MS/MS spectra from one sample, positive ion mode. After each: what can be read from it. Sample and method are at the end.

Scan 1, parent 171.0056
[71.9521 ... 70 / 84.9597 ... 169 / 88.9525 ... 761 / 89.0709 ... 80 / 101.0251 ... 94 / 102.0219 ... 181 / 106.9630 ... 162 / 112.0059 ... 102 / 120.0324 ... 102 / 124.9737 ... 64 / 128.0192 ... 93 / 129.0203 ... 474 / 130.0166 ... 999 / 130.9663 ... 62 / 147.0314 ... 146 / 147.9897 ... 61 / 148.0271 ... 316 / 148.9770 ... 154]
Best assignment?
Reads as calcium adduct ion (CaC2H8N2O3Na+). (p = 0.55). RT 0.2 min.

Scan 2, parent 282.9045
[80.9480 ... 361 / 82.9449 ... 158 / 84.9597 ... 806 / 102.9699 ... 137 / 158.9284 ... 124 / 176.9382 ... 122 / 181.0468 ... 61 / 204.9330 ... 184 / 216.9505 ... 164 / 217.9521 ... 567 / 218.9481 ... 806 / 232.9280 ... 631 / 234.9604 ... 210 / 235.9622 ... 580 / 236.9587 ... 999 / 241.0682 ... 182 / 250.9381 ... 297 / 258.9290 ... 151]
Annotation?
Likely inorganic or metal-containing ion. (p = 0.80). RT 0.3 min.

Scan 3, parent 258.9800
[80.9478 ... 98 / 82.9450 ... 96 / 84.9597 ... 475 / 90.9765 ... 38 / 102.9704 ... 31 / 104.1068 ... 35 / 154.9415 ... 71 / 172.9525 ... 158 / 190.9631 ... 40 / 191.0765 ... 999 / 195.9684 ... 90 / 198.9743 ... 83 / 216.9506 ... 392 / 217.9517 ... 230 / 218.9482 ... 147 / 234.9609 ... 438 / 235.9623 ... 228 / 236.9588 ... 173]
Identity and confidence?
Likely inorganic or metal-containing ion. (p = 0.65). RT 0.3 min.

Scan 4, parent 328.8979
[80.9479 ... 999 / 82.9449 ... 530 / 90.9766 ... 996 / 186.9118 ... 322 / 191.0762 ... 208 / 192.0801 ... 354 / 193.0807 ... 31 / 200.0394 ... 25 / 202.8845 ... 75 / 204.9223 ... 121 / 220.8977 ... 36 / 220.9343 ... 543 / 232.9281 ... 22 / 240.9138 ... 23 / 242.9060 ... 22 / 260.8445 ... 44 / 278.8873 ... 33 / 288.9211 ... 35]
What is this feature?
Likely inorganic or metal-containing ion. (p = 0.65). RT 0.3 min.

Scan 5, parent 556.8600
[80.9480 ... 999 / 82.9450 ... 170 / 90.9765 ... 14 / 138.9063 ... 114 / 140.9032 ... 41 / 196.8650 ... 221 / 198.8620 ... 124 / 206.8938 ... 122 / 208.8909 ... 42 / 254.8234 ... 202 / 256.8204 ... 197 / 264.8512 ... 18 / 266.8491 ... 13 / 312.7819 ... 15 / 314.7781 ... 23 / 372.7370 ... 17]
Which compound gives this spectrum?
Likely inorganic or metal-containing ion. (p = 0.80). RT 0.3 min.

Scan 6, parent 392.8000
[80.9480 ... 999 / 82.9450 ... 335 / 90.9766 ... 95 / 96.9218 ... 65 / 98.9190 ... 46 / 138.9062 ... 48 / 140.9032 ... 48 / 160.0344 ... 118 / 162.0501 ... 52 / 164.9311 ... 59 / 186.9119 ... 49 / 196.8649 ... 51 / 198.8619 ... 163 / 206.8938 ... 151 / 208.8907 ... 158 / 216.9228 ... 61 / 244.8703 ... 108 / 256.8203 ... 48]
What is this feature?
Likely inorganic or metal-containing ion. (p = 0.80). RT 0.3 min.

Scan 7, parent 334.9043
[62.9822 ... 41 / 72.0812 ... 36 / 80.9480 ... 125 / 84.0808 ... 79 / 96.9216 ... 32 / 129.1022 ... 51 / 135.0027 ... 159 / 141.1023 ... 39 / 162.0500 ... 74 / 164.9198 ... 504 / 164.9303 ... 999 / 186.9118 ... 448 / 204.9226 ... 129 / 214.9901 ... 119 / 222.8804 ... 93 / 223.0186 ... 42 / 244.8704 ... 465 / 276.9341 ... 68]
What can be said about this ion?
Likely inorganic or metal-containing ion. (p = 0.65). RT 0.5 min.

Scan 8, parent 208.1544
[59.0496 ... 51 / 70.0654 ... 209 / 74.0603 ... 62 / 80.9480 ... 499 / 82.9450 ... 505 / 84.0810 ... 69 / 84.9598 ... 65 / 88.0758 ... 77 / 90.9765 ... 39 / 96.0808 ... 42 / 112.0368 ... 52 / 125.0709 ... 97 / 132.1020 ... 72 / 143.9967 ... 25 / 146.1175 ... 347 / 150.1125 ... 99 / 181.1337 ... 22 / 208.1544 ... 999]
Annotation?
Likely formula C9H21NO4 ([M+H]+, ion C9H22NO4+). RT 0.5 min.

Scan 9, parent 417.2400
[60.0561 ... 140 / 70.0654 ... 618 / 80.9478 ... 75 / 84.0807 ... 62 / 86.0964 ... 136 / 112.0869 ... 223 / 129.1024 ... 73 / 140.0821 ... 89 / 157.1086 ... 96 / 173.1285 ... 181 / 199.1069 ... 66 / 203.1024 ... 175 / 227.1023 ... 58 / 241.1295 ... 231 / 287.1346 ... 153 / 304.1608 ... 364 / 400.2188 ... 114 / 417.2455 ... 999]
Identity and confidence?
Fragments with one fitting formula: 173.1285 C8H17N2O2+, 157.1086 C6H13N4O+, 140.0821 C6H10N3O+, 129.1024 C6H13N2O+, 112.0869 C5H10N3+, 86.0964 C5H12N+, 84.0807 C5H10N+, 70.0654 C4H8N+. RT 0.6 min.

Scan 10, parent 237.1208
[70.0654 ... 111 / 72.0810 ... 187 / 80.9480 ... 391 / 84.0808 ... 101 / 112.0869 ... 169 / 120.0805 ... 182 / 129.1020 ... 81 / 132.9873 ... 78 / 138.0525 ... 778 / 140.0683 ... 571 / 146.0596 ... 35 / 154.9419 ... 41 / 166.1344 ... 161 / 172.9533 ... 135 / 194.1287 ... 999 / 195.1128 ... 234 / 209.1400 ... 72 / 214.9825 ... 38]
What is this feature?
Fragments with one fitting formula: 129.1020 C6H13N2O+, 112.0869 C5H10N3+, 84.0808 C5H10N+, 72.0810 C4H10N+, 70.0654 C4H8N+. RT 0.6 min.

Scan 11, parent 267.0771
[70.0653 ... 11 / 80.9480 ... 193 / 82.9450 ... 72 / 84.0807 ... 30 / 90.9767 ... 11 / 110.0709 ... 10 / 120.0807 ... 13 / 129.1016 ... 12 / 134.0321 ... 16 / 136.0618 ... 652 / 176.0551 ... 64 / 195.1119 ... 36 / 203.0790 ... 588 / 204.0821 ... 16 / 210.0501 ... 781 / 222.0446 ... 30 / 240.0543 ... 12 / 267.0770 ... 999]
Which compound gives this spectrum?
Best ion formula, uncertain: C10H16N2NaO3S+. RT 0.7 min.

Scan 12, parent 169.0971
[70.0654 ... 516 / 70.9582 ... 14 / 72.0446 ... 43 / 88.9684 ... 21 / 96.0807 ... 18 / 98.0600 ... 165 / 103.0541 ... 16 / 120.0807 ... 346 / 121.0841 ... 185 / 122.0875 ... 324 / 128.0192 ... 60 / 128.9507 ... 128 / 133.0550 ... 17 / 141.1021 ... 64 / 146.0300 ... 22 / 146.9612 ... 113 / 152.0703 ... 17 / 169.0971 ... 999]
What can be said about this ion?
Composition C8H13N2O2+; not identified further. This scan alone may not settle the call. RT 0.7 min.

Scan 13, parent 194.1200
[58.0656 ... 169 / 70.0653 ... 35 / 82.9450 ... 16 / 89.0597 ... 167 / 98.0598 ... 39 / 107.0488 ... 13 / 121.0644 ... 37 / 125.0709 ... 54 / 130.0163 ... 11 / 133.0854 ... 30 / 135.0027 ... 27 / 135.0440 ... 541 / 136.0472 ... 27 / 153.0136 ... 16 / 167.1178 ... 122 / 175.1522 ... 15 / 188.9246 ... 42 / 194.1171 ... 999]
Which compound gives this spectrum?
Likely formula C11H15NO2 ([M+H]+, ion C11H16NO2+). (p = 0.80). RT 0.7 min.
Possible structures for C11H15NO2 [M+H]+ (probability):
  Butyl 4-aminobenzoate, CCCCOC(=O)c1ccc(N)cc1: 0.20
  pentyl pyridine-4-carboxylate, CCCCCOC(=O)c1ccncc1: 0.04
  none of these: 0.76
Peaks:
  194.1171 C11H16NO2+ (precursor)
  135.0440 C8H7O2+ (C3H9N lost)
  121.0644 C8H9O+ (C3H7NO lost)
  98.0598 C5H8NO+ (C6H8O lost)
  70.0653 C4H8N+
  58.0656 C3H8N+

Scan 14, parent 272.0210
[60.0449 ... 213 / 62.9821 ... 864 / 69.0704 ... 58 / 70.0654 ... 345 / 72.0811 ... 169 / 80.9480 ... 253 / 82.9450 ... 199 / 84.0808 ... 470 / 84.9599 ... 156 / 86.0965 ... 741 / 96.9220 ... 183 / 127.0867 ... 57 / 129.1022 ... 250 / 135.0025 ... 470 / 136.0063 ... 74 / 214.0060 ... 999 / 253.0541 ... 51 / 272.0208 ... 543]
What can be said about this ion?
Fragments with one fitting formula: 70.0654 C4H8N+, 69.0704 C5H9+, 60.0449 C2H6NO+. RT 0.7 min.

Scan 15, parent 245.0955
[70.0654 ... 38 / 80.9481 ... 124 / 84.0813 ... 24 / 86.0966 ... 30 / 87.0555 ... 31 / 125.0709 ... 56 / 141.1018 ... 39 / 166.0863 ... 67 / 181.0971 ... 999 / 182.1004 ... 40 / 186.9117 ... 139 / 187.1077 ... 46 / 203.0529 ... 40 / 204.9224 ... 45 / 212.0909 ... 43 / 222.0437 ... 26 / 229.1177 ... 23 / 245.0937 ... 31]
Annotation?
Best ion formula, uncertain: C10H17N2O3S+. (p = 0.61). RT 0.8 min.
Possible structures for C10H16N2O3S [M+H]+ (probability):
  Cyclo(L-Pro-OMet), C[S+]([O-])CCC1NC(=O)C2CCCN2C1=O: 0.49
  none of these: 0.51
Peaks:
  245.0937 C10H17N2O3S+ (precursor)
  187.1077 C8H15N2O3+ (C2H2S lost)
  181.0971 C9H13N2O2+ (CH4OS lost)
  166.0863 C9H12NO2+ (CH5NOS lost)
  125.0709 C6H9N2O+

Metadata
Source given for the study: food fermentation metagenome
Acquired on: Q Exactive
Preparation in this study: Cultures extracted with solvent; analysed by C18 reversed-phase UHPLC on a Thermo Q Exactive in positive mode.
Method: C18 RP-UHPLC positive, Q Exactive
Data set: cheese cultures - Jan 2018
Tags: cheese, bacteria, fungi, untargeted
